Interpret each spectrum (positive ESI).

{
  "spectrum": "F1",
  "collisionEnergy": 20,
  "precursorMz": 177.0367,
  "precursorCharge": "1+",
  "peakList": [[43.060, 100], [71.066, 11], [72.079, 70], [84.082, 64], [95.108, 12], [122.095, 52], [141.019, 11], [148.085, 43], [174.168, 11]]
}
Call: No confident match or formula. RT = 1.6 min

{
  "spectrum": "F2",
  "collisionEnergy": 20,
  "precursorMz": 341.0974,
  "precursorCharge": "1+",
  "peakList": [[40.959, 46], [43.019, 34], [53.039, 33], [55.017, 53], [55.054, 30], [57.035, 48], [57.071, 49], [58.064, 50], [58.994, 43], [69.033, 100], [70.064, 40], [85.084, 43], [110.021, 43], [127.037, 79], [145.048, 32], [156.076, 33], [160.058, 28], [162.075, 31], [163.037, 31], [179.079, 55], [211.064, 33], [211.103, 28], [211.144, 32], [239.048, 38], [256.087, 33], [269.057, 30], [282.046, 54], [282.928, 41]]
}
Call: Fragments with one fitting formula: 70.064 C4H8N+, 58.064 C3H8N+, 57.071 C4H9+, 57.035 C3H5O+, 55.054 C4H7+, 55.017 C3H3O+, 53.039 C4H5+, 43.019 C2H3O+. Commonly read as 70.064 (proline immonium), though other structures fit. RT = 1.6 min

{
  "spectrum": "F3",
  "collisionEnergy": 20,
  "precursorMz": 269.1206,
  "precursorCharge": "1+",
  "peakList": [[41.037, 10, "C3H5+"], [42.034, 7, "C2H4N+"], [45.034, 7, "C2H5O+"], [54.046, 8], [55.016, 16, "C3H3O+"], [56.021, 8], [56.048, 6, "C3H6N+"], [57.052, 9], [60.044, 15, "C2H6NO+"], [68.049, 14, "C4H6N+"], [72.042, 13], [83.064, 7], [86.060, 12, "C4H8NO+"], [86.097, 40, "C5H12N+"], [88.041, 7, "C3H6NO2+"], [92.048, 6, "C6H6N+"], [109.074, 8, "C6H9N2+"], [110.070, 61, "C5H8N3+"], [111.072, 9], [114.051, 8], [114.063, 6], [115.056, 7], [139.040, 11], [156.075, 100, "C6H10N3O2+"], [157.074, 14, "C10H9N2+"], [164.080, 9, "C8H10N3O+"], [184.107, 8, "C8H14N3O2+"], [208.106, 9, "C10H14N3O2+"]]
}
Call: Tentatively N-Acetyl-L-carnosine, CC(=O)NCCC(=O)NC(Cc1cnc[nH]1)C(=O)O (C11H16N4O4, [M+H]+). Class: Peptidomimetics. Confidence 0.57. RT = 1.6 min.
Structure candidates for C11H16N4O4 [M+H]+, most likely first: N-Acetyl-L-carnosine, CC(=O)NCCC(=O)NC(Cc1cnc[nH]1)C(=O)O 57%; not listed 43%

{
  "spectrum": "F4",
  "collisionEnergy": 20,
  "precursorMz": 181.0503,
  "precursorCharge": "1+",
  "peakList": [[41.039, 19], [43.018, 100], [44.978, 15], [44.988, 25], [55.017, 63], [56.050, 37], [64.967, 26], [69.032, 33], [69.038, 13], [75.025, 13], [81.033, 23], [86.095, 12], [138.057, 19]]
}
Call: Fragments with one fitting formula: 55.017 C3H3O+, 43.018 C2H3O+, 41.039 C3H5+. RT = 1.7 min

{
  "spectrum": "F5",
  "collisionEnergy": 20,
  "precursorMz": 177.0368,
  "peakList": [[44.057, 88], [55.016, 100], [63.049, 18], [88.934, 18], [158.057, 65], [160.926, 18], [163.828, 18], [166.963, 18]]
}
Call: Ion formula C6H9O6+; adduct and structure open. This scan alone may not settle the call. Some main peaks are unassigned, so the spectrum may be mixed. RT = 1.7 min

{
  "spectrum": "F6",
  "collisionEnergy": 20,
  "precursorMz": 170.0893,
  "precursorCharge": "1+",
  "peakList": [[43.016, 13], [55.052, 83, "C4H7+"], [58.942, 10], [67.054, 100, "C5H7+"], [71.927, 10], [84.080, 59, "C5H10N+"], [100.940, 10], [102.055, 40, "C4H8NO2+"], [119.030, 10], [126.090, 32], [166.963, 10], [168.019, 10]]
}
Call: Ion formula probably C7H12N3O2+. This scan alone may not settle the call. Confidence 0.73. RT = 1.7 min.
Structure candidates for C7H11N3O2 [M+H]+, most likely first: 1-Methyl-L-histidine, Cn1cnc(CC(N)C(=O)O)c1 21%; not listed 79%

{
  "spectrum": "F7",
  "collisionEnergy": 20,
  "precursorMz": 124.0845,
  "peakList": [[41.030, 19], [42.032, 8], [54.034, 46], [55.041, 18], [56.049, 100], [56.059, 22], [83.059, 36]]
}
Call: Fragments with one fitting formula: 56.049 C3H6N+. RT = 1.7 min

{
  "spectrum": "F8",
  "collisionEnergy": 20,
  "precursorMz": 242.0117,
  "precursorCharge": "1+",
  "peakList": [[41.037, 19, "C3H5+"], [42.034, 20, "C2H4N+"], [43.053, 12, "C3H7+"], [44.978, 100, "CHS+"], [45.034, 13, "C2H5O+"], [46.995, 12, "CH3S+"], [47.966, 10], [47.990, 19], [48.003, 11], [53.038, 17, "C4H5+"], [55.017, 22, "C3H3O+"], [59.011, 15, "C2H3O2+"], [68.048, 15, "C4H6N+"], [70.064, 13, "C4H8N+"], [73.027, 11, "C3H5O2+"], [74.004, 75, "C2H4NS+"], [74.989, 16, "C2H3OS+"], [78.966, 70, "CH3S2+"], [84.080, 14, "C5H10N+"], [88.950, 13, "C2HS2+"], [90.968, 12, "C2H3S2+"], [106.967, 11], [124.971, 23, "C2H5O2S2+"], [134.957, 31, "C3H3O2S2+"], [135.954, 13], [152.966, 17, "C3H5O3S2+"], [181.057, 11], [196.009, 17, "C5H10NO3S2+"]]
}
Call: Likely formula C6H11NO5S2 ([M+H]+, ion C6H12NO5S2+). Class: Carboxylic acids and derivatives. This scan alone may not settle the call. Confidence 0.89. RT = 1.7 min.
Structure candidates for C6H11NO5S2 [M+H]+, most likely first: 3-Mercaptolactate-cysteine disulfide, NC(CSSCC(O)C(=O)O)C(=O)O 27%; not listed 73%

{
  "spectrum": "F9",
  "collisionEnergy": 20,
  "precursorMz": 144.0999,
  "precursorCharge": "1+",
  "peakList": [[41.038, 18, "C3H5+"], [42.034, 100, "C2H4N+"], [43.017, 12, "C2H3O+"], [44.049, 22, "C2H6N+"], [44.978, 17], [53.001, 18, "C3HO+"], [57.033, 16, "C3H5O+"], [57.040, 21], [58.036, 11], [58.063, 16, "C3H8N+"], [58.069, 11], [59.071, 22], [70.065, 13, "C4H8N+"], [82.068, 28], [83.072, 11], [85.026, 16, "C4H5O2+"], [98.092, 22], [99.098, 17], [144.101, 44, "C7H14NO2+ (precursor)"]]
}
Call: Ion formula C7H14NO2+; adduct and structure open. This scan alone may not settle the call. Confidence 0.94. RT = 1.7 min

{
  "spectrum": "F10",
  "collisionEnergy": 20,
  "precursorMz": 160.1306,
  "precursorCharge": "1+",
  "peakList": [[43.018, 40, "C2H3O+"], [44.049, 47, "C2H6N+"], [53.038, 22, "C4H5+"], [55.054, 100, "C4H7+"], [56.057, 14], [58.064, 6, "C3H8N+"], [59.048, 49, "C3H7O+"], [60.079, 57, "C3H10N+"], [72.051, 6], [84.079, 16, "C5H10N+"], [160.133, 19, "C8H18NO2+ (precursor)"]]
}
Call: Ion formula probably C8H18NO2+. Confidence 0.76. RT = 1.7 min

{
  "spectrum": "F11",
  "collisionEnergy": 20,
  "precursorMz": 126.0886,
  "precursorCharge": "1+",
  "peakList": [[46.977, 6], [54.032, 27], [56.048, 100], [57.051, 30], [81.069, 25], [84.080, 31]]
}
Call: Fragments with one fitting formula: 84.080 C5H10N+, 56.048 C3H6N+, 54.032 C3H4N+. Commonly read as 84.080 (lysine or pipecolate immonium), though other structures fit. RT = 1.7 min

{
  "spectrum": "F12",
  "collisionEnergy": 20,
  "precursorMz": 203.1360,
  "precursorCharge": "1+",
  "peakList": [[42.033, 8, "C2H4N+"], [43.017, 88, "C2H3O+"], [44.020, 4], [44.049, 29, "C2H6N+"], [53.037, 5, "C4H5+"], [56.048, 45, "C3H6N+"], [57.033, 26, "C3H5O+"], [58.064, 5, "C3H8N+"], [60.043, 9, "C2H6NO+"], [60.080, 89, "C3H10N+"], [61.083, 4], [67.053, 9, "C5H7+"], [69.055, 9], [69.069, 8, "C5H9+"], [70.064, 28, "C4H8N+"], [74.024, 5, "C2H4NO2+"], [84.079, 59, "C5H10N+"], [85.027, 100, "C4H5O2+"], [85.082, 11], [86.030, 5], [98.095, 30, "C6H12N+"], [112.111, 4, "C7H14N+"], [130.085, 13, "C6H12NO2+"], [143.115, 13, "C7H15N2O+"], [144.099, 7, "C7H14NO2+"], [145.103, 4], [161.127, 7, "C7H17N2O2+"], [203.135, 8]]
}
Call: Likely formula C9H18N2O3 ([M+H]+, ion C9H19N2O3+). Class: Carboxylic acids and derivatives. This scan alone may not settle the call. Confidence 0.92. RT = 1.7 min.
Structure candidates for C9H18N2O3 [M+H]+, most likely first: N2-acetyl,N6-methyllysine, CNCCCCC(NC(C)=O)C(=O)O 19%; not listed 81%

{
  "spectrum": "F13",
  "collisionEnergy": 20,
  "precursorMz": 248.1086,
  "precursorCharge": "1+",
  "peakList": [[43.018, 41, "C2H3O+"], [44.049, 74, "C2H6N+"], [44.981, 33], [48.985, 26], [53.038, 41, "C4H5+"], [56.049, 100, "C3H6N+"], [58.064, 29, "C3H8N+"], [60.043, 28, "C2H6NO+"], [70.027, 45, "C3H4NO+"], [84.043, 31, "C4H6NO+"], [85.026, 49, "C4H5O2+"], [85.077, 54], [86.092, 36], [98.021, 36], [98.063, 27], [100.037, 19, "C4H6NO2+"], [113.031, 24], [120.063, 38], [127.083, 27], [130.084, 29, "C6H12NO2+"], [142.083, 34], [144.102, 31, "C7H14NO2+"], [152.048, 24], [152.069, 22, "C8H10NO2+"], [163.083, 25], [183.108, 21], [230.134, 34], [248.110, 39, "C10H18NO6+ (precursor)"]]
}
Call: Ion formula probably C10H18NO6+. This scan alone may not settle the call. Confidence 0.75. RT = 1.7 min.
Structure candidates for C10H17NO6 [M+H]+, most likely first: Malonylcarnitine, C[N+](C)(C)CC(CC(=O)[O-])OC(=O)CC(=O)O 27%; not listed 73%

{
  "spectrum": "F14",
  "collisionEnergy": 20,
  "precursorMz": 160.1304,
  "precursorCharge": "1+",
  "peakList": [[40.025, 17], [42.034, 16, "C2H4N+"], [42.990, 9], [43.017, 45, "C2H3O+"], [43.042, 13], [44.047, 9, "C2H6N+"], [45.052, 10], [55.053, 100, "C4H7+"], [59.049, 21, "C3H7O+"], [59.067, 12], [60.082, 21, "C3H10N+"], [83.048, 35, "C5H7O+"], [84.081, 19, "C5H10N+"], [98.096, 8, "C6H12N+"]]
}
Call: Ion formula probably C8H18NO2+. Confidence 0.76. RT = 1.7 min

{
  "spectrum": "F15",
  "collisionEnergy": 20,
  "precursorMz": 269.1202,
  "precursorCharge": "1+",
  "peakList": [[43.017, 13, "C2H3O+"], [55.017, 17, "C3H3O+"], [56.049, 13, "C3H6N+"], [60.045, 9, "C2H6NO+"], [68.049, 10, "C4H6N+"], [69.071, 4, "C5H9+"], [72.043, 17, "C3H6NO+"], [83.058, 12, "C4H7N2+"], [86.095, 27, "C5H12N+"], [93.043, 18, "C5H5N2+"], [110.070, 100, "C5H8N3+"], [111.074, 13], [114.053, 12], [122.057, 4], [156.074, 71], [157.078, 7], [210.084, 13, "C9H12N3O3+"], [223.117, 14, "C10H15N4O2+"]]
}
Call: Tentatively N-Acetyl-L-carnosine, CC(=O)NCCC(=O)NC(Cc1cnc[nH]1)C(=O)O (C11H16N4O4, [M+H]+). Class: Peptidomimetics. Confidence 0.59. RT = 1.7 min.
Structure candidates for C11H16N4O4 [M+H]+, most likely first: N-Acetyl-L-carnosine, CC(=O)NCCC(=O)NC(Cc1cnc[nH]1)C(=O)O 59%; not listed 41%

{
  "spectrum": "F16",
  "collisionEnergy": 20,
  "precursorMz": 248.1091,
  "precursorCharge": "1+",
  "peakList": [[41.038, 27, "C3H5+"], [42.034, 98, "C2H4N+"], [43.017, 95, "C2H3O+"], [43.053, 24, "C3H7+"], [44.012, 17, "CH2NO+"], [44.049, 63, "C2H6N+"], [45.034, 13, "C2H5O+"], [45.056, 35], [52.029, 35], [56.049, 39, "C3H6N+"], [57.022, 31], [58.063, 34, "C3H8N+"], [60.079, 91, "C3H10N+"], [74.023, 12, "C2H4NO2+"], [74.059, 24, "C3H8NO+"], [84.044, 56, "C4H6NO+"], [84.079, 100, "C5H10N+"], [85.028, 70, "C4H5O2+"], [86.059, 25, "C4H8NO+"], [86.093, 15], [110.061, 37, "C6H8NO+"], [120.065, 29, "C4H10NO3+"], [142.082, 22], [159.018, 24], [161.070, 33], [203.076, 19], [204.121, 38, "C9H18NO4+"], [248.109, 66, "C10H18NO6+ (precursor)"]]
}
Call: Ion formula probably C10H18NO6+. This scan alone may not settle the call. Confidence 0.74. RT = 1.7 min.
Structure candidates for C10H17NO6 [M+H]+, most likely first: Malonylcarnitine, C[N+](C)(C)CC(CC(=O)[O-])OC(=O)CC(=O)O 27%; not listed 73%

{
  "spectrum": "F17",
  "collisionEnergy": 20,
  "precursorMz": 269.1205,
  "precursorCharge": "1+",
  "peakList": [[41.039, 4, "C3H5+"], [43.017, 5, "C2H3O+"], [45.033, 6, "C2H5O+"], [55.017, 11, "C3H3O+"], [55.023, 10], [55.054, 5, "C4H7+"], [56.020, 5], [56.049, 15, "C3H6N+"], [72.043, 25, "C3H6NO+"], [83.063, 4], [84.064, 5], [86.101, 7], [93.043, 7, "C5H5N2+"], [110.070, 100, "C5H8N3+"], [111.072, 5], [114.055, 4, "C5H8NO2+"], [156.075, 91, "C6H10N3O2+"], [158.117, 4, "C8H16NO2+"], [166.096, 8, "C8H12N3O+"], [173.112, 5], [181.108, 6, "C8H13N4O+"], [210.085, 6, "C9H12N3O3+"], [223.116, 15, "C10H15N4O2+"], [269.122, 4, "C11H17N4O4+ (precursor)"]]
}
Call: Tentatively N-Acetyl-L-carnosine, CC(=O)NCCC(=O)NC(Cc1cnc[nH]1)C(=O)O (C11H16N4O4, [M+H]+). Class: Peptidomimetics. Confidence 0.58. RT = 1.7 min.
Structure candidates for C11H16N4O4 [M+H]+, most likely first: N-Acetyl-L-carnosine, CC(=O)NCCC(=O)NC(Cc1cnc[nH]1)C(=O)O 58%; not listed 42%

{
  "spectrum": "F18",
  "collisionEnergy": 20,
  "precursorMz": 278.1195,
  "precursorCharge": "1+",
  "peakList": [[41.038, 25, "C3H5+"], [42.033, 52, "C2H4N+"], [44.049, 34, "C2H6N+"], [45.044, 15], [53.002, 16, "C3HO+"], [56.965, 10], [57.070, 23, "C4H9+"], [70.029, 14, "C3H4NO+"], [70.065, 19, "C4H8N+"], [71.011, 19, "C3H3O2+"], [84.043, 17, "C4H6NO+"], [85.025, 11], [85.063, 18, "C5H9O+"], [114.064, 100], [115.069, 27], [126.089, 10, "C7H12NO+"], [130.046, 30], [141.054, 10, "C7H9O3+"], [147.019, 14], [168.093, 16], [185.988, 11], [186.110, 11, "C9H16NO3+"], [214.103, 24], [216.127, 10], [232.116, 62, "C10H18NO5+"], [233.118, 22], [242.098, 11, "C11H16NO5+"], [278.117, 23]]
}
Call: Likely formula C11H19NO7 ([M+H]+, ion C11H20NO7+). Class: Carboxylic acids and derivatives. This scan alone may not settle the call. Confidence 0.91. RT = 1.7 min

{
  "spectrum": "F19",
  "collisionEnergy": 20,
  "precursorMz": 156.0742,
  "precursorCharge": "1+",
  "peakList": [[41.940, 5], [42.034, 34, "C2H4N+"], [43.017, 100, "C2H3O+"], [50.048, 5], [54.008, 5], [55.017, 41, "C3H3O+"], [55.053, 31, "C4H7+"], [60.958, 5], [70.064, 67, "C4H8N+"], [71.012, 19, "C3H3O2+"], [72.936, 17], [82.051, 29], [84.081, 34, "C5H10N+"], [87.952, 5], [101.877, 5]]
}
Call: Likely formula C6H9N3O2 ([M+H]+, ion C6H10N3O2+). This scan alone may not settle the call. Confidence 0.81. RT = 1.7 min.
Structure candidates for C6H9N3O2 [M+H]+, most likely first: histidine, NC(Cc1c[nH]cn1)C(=O)O 44%; medazomide, CN1N=C(C(N)=O)CCC1=O 4%; 4-azido-6,8-dioxabicyclo[3.2.1]octane, [N-]=[N+]=NC1CCC2COC1O2 3%; not listed 49%

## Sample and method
Source: Homo sapiens
Instrument: Bruker TIMS tof MS
Run details: extract: untreated raw urine; material: urine; sample source: Urine; factor: Metabolite peak Area; chromatography: Reversed phase; Bruker Intensity Solo 1.8 C18-2 (2.1 × 100 mm 1.8 μm 90 Å)
Data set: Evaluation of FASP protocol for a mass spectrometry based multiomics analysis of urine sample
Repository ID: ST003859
